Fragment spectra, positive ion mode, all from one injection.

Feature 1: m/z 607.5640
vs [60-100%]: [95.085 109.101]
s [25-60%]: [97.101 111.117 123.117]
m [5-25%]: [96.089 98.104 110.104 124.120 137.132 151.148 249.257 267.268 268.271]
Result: Composition C39H75O4+; not identified further. Likely class: Glycerolipids. Eluted at 65.1 min.
Peak assignments: 95.085 C7H11+; 97.101 C7H13+; 109.101 C8H13+; 111.117 C8H15+; 123.117 C9H15+; 137.132 C10H17+; 151.148 C11H19+; 249.257 C18H33+; 267.268 C18H35O+

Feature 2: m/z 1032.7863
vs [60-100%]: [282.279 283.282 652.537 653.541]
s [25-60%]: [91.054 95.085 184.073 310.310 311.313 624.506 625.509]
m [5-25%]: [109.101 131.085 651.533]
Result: Tentative composition C61H109NO9P+. The selected precursor is its M+2 isotope peak. Eluted at 64.4 min.

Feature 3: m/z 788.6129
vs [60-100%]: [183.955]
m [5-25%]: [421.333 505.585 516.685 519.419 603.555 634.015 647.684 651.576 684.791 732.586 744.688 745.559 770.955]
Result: Tentatively the lipid PC 36:1 (C44H86NO8P, [M+H]+). Eluted at 64.1 min.
Peak assignments: 421.333 C26H45O4+; 519.419 C29H60O5P+

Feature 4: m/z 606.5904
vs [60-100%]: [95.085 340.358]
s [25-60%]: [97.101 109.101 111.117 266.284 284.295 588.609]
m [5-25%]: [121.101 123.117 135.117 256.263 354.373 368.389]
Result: Fragments with one fitting formula: 135.117 C10H15+, 123.117 C9H15+, 121.101 C9H13+, 111.117 C8H15+, 109.101 C8H13+, 97.101 C7H13+, 95.085 C7H11+. Formula candidates: C38H76N3O2+ (score 0.14, explains 83%). Eluted at 64.6 min.

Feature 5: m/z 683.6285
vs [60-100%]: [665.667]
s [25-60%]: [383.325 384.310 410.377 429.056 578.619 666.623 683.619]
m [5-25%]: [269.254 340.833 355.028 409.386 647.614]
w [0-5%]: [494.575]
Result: Tentative composition C41H83N2O5+. This ion alone may not settle the call. Eluted at 65.2 min.

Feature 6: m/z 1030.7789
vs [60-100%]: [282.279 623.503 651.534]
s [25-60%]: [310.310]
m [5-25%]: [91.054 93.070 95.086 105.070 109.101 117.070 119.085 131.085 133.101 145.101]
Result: Tentative composition C61H109NO9P+. A better scan would help confirm this. Eluted at 64.3 min.
Peak assignments: 91.054 C7H7+; 93.070 C7H9+; 95.086 C7H11+; 105.070 C8H9+; 109.101 C8H13+; 117.070 C9H9+; 119.085 C9H11+; 131.085 C10H11+; 133.101 C10H13+; 145.101 C11H13+; 282.279 C18H36NO+; 310.310 C20H40NO+
Chance of each structure for C61H108NO9P [M+H]+: 6% CCC=CCC=CCC=CCCCCCCCCCC(=O)OCC(COP(=O)(O)OCCNC(=O)CCCCCCCCCCCCCCC)OC(=O)CCCCCCCCCC=CCC=CCC=CCC; 3% CCC=CCC=CCC=CCC=CCC=CCC=CCCCCCCCCCCCCCCCCC(=O)OCC(COP(=O)(O)OCCNC(=O)CCCCCCCCCCCCCCC)OC(=O)CCC; 3% CCC=CCC=CCC=CCCCCCCCCCC(=O)OC(COC(=O)CCCCCCC=CCC=CCC=CCCCCC)COP(=O)(O)OCCNC(=O)CCCCCCCCCCCCCCC; 88% not listed

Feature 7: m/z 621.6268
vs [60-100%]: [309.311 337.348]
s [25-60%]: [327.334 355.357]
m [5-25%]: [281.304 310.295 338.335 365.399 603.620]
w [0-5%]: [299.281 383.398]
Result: Composition C40H81N2O2+; not identified further. A better scan would help confirm this. Eluted at 64.8 min.

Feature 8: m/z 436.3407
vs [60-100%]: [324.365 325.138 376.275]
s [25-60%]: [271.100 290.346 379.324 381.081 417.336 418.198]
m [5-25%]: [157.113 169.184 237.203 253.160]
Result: Tentative composition C26H46NO4+. A better scan would help confirm this. Eluted at 64.0 min.

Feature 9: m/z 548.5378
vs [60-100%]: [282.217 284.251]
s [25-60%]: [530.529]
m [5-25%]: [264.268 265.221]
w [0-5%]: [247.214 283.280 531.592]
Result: Composition C36H70NO2+; not identified further. A better scan would help confirm this. Eluted at 64.5 min.

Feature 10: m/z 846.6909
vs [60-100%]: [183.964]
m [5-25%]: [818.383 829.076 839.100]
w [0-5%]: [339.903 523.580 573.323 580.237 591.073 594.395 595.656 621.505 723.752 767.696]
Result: Tentative composition C48H97NO8P+. Likely class: Glycerophospholipids. Eluted at 64.8 min.
Peak assignments: 183.964 C2H3NO7P+; 523.580 C36H75O+

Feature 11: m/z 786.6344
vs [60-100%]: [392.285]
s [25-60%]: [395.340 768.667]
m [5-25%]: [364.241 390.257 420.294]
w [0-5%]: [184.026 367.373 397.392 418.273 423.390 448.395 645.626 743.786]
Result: Likely the lipid PE O-40:2 (C45H88NO7P, [M+H]+). Eluted at 64.6 min.

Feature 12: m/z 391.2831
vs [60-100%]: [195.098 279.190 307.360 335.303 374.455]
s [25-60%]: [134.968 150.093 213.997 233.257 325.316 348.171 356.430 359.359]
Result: Tentative composition C24H39O4+. A better scan would help confirm this. Much of the strong signal is not assigned to this ion. Eluted at 64.9 min.

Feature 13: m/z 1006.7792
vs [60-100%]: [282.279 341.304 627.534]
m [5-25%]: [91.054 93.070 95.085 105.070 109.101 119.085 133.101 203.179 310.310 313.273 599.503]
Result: Tentative composition C59H109NO9P+. Eluted at 64.8 min.
Peak assignments: 91.054 C7H7+; 93.070 C7H9+; 95.085 C7H11+; 105.070 C8H9+; 109.101 C8H13+; 119.085 C9H11+; 133.101 C10H13+; 203.179 C15H23+; 282.279 C18H36NO+; 310.310 C20H40NO+; 313.273 C19H37O3+; 341.304 C21H41O3+; 599.503 C39H67O4+; 627.534 C41H71O4+
Chance of each structure for C59H108NO9P [M+H]+: 25% CCCCCC=CCC=CCC=CCC=CCCCC(=O)OC(COC(=O)CCCCCCCCCCCCCCCCC)COP(=O)(O)OCCNC(=O)CCCCCCCCCCCCCCC; 20% CCCCCC=CCC=CCC=CCC=CCCCC(=O)OCC(COP(=O)(O)OCCNC(=O)CCCCCCCCCCCCCCC)OC(=O)CCCCCCCCCCCCCCCCC; 55% not listed

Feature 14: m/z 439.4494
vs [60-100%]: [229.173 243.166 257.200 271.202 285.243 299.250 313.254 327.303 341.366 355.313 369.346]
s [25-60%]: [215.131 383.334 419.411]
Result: Composition C29H59O2+; not identified further. A better scan would help confirm this. Much of the strong signal is not assigned to this ion. Eluted at 64.8 min.

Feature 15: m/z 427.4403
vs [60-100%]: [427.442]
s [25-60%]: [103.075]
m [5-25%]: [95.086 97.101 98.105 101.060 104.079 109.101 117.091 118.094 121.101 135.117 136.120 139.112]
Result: Fragments with one fitting formula: 139.112 C9H15O+, 135.117 C10H15+, 121.101 C9H13+, 117.091 C6H13O2+, 109.101 C8H13+, 103.075 C5H11O2+, 101.060 C5H9O2+, 97.101 C7H13+, 95.086 C7H11+. Eluted at 64.0 min.

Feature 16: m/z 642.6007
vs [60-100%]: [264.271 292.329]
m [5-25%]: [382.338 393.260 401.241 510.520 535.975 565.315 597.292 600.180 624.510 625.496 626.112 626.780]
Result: Tentative composition C39H80NO5+. Eluted at 65.1 min.

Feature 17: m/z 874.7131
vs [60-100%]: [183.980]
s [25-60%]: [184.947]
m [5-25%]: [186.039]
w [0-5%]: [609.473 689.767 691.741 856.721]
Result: Tentatively the lipid PC 42:1 (C50H98NO8P, [M+H]+). The selected precursor is its M+2 isotope peak. Eluted at 64.9 min.

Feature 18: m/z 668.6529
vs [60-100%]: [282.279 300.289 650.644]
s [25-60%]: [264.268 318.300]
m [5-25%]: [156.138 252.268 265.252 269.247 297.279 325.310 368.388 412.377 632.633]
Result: Likely the lipid Cer 42:0;O3 (C42H85NO4, [M+H]+). Eluted at 64.6 min.
Peak assignments: 156.138 C9H18NO+; 252.268 C17H34N+; 264.268 C18H34N+; 265.252 C18H33O+; 269.247 C17H33O2+; 282.279 C18H36NO+; 297.279 C19H37O2+; 300.289 C18H38NO2+; 318.300 C18H40NO3+; 325.310 C21H41O2+; 368.388 C24H50NO+; 412.377 C25H50NO3+; 632.633 C42H82NO2+ loss of 2 H2O; 650.644 C42H84NO3+ loss of H2O

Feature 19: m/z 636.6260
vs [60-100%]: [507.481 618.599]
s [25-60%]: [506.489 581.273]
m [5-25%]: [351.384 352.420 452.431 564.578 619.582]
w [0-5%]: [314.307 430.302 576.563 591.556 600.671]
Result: Tentative composition C41H82NO3+. A better scan would help confirm this. Eluted at 64.8 min.

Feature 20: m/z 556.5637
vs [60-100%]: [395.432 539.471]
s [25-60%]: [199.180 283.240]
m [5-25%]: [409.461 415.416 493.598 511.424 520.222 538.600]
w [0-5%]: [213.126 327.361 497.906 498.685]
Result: Tentative composition C35H74NO3+. A better scan would help confirm this. Eluted at 64.8 min.

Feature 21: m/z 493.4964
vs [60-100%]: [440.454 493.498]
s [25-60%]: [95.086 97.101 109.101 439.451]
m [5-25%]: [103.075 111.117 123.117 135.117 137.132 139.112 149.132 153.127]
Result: Tentative composition C33H65O2+. This ion alone may not settle the call. Eluted at 64.9 min.
Peak assignments: 95.086 C7H11+; 97.101 C7H13+; 103.075 C5H11O2+; 109.101 C8H13+; 111.117 C8H15+; 123.117 C9H15+; 135.117 C10H15+; 137.132 C10H17+; 139.112 C9H15O+; 149.132 C11H17+; 153.127 C10H17O+; 439.451 C29H59O2+ loss of C4H6; 493.498 precursor

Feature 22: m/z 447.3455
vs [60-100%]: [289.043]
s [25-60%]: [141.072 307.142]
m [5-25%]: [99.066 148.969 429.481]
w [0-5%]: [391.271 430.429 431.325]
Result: Tentative composition C28H47O4+. A better scan would help confirm this. Much of the strong signal is not assigned to this ion. Eluted at 64.9 min.

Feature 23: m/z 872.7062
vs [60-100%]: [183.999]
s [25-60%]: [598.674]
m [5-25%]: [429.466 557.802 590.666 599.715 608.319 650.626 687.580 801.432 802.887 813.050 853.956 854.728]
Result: Tentative composition C50H99NO8P+. A better scan would help confirm this. Eluted at 64.7 min.

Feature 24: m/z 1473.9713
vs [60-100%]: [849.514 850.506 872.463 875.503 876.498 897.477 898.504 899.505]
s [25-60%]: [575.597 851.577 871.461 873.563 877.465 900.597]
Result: Tentative composition C81H144NaO17P2+. A better scan would help confirm this. Much of the strong signal is not assigned to this ion. Eluted at 64.9 min.

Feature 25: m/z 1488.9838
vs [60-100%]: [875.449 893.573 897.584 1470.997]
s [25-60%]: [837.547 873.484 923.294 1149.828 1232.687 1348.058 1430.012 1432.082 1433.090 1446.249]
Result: Tentative composition C83H144NO17P2+. Much of the strong signal is not assigned to this ion. Eluted at 63.9 min.

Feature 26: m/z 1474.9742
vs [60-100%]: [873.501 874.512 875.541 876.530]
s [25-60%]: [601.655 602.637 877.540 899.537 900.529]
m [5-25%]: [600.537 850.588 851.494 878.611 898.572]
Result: Tentative composition C81H144NaO17P2+. The selected precursor is its M+1 isotope peak. Eluted at 65.2 min.

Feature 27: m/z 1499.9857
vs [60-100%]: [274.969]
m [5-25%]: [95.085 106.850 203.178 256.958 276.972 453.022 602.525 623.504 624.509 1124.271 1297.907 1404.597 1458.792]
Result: Tentative composition C83H146NaO17P2+. Eluted at 65.1 min.
Peak assignments: 95.085 C7H11+; 256.958 C3H8NaO8P2+; 274.969 C3H10NaO9P2+

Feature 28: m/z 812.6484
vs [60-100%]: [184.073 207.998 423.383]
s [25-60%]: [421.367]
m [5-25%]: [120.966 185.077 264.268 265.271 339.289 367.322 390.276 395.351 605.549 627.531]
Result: Tentatively the lipid PE O-42:3 (C47H90NO7P, [M+H]+). Eluted at 64.5 min.
Peak assignments: 184.073 C5H15NO4P+; 264.268 C18H34N+; 339.289 C21H39O3+; 367.322 C23H43O3+; 390.276 C20H41NO4P+; 395.351 C25H47O3+; 421.367 C27H49O3+; 423.383 C27H51O3+; 605.549 C39H73O4+

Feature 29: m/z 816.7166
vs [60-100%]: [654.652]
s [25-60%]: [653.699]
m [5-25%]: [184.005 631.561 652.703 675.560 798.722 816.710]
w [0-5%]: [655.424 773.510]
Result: Tentatively the lipid HexCer 42:0;O2 (C48H95NO8, [M+H]+). The selected precursor is its M+2 isotope peak. Eluted at 64.0 min.

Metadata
Organism: Mus musculus
Acquired on: LTQ Orbitrap Velos
Preparation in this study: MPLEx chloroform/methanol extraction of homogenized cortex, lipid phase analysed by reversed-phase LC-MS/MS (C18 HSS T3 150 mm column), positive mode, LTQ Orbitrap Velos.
Treatment: wild-type West Nile virus
Material: brain cortex
Method: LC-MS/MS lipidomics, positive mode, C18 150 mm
Strain: C57BL/6J
Time: 1 days
Extract: MPLEx chloroform/methanol, lipid phase
Study: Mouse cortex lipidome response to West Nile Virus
